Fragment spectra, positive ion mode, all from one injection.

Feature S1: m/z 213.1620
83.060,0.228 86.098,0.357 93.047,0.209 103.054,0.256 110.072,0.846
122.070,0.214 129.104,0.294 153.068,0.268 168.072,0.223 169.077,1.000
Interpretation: Low-mass fragments fit 86.098 C5H12N+. Often a marker: 86.098 (leucine or isoleucine immonium); isomers are possible. It comes off at 2.8 min.

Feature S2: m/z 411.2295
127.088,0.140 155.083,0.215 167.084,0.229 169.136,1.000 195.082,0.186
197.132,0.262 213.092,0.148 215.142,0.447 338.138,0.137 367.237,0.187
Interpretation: Losses from the precursor: CO2 to 367.237. Low-mass fragments fit 127.088 C6H11N2O+. It comes off at 3.8 min.

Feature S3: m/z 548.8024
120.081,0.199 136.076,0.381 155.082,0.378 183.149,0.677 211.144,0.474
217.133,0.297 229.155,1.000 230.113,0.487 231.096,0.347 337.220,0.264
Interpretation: No annotation. It comes off at 4.0 min.

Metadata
Source given for the study: environmental samples
MS platform: maXis
Preparation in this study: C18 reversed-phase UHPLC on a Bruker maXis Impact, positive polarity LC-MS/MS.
Setting: cave
Material: bacterial isolate
Dataset: Cave Bacteria Metabolic Profiling
